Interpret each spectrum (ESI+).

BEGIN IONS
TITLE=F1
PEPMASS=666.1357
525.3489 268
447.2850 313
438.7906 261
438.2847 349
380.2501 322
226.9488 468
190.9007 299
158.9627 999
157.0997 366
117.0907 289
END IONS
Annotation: By mass alone: 157.0997 C12H13+, 117.0907 C6H13O2+. No formula scored well. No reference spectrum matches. RT 673 s.

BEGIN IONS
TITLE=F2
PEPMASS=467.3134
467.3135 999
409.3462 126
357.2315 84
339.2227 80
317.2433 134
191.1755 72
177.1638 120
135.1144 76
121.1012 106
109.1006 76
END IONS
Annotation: By mass alone: 121.1012 C9H13+, 109.1006 C8H13+. No formula scored well. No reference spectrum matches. RT 429 s.

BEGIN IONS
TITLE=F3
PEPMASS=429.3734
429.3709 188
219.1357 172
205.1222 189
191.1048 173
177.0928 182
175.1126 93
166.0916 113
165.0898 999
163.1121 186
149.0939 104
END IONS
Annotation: Composition C29H49O2+; not identified further. Class: Prenol lipids. This scan alone may not settle the call. RT 610 s.
Annotated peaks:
  165.0898: C10H13O2+
  191.1048: C12H15O2+
  219.1357: C14H19O2+
  429.3709: precursor
Possible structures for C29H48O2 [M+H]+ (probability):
  30% C=C(C)CCCC(C)CCCC(C)CCCC1(C)CCc2c(C)c(O)c(C)c(C)c2O1
  3% C=C(C)C(CCC(C)CCCC(C)C)CCC1(C)CCc2c(C)c(O)c(C)c(C)c2O1
  67% not listed

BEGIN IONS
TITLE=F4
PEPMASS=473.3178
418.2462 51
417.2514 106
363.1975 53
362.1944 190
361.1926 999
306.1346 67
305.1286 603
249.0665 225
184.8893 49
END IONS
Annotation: C29H46O3P+; most likely C29H45O3P as [M+H]+. No structure assigned. RT 557 s.

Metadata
Species: Mus musculus
Instrument: maXis
Study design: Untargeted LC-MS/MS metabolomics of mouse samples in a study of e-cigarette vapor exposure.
Preparation in this study: Standard methanol extraction; Bruker maXis Impact, C18 reversed-phase UHPLC, positive-mode LC-MS/MS, 12 min gradient, 5 uL injection.
Extract: methanol
Method: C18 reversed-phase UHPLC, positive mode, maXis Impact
Data set: SEED - - E-cig
Accession: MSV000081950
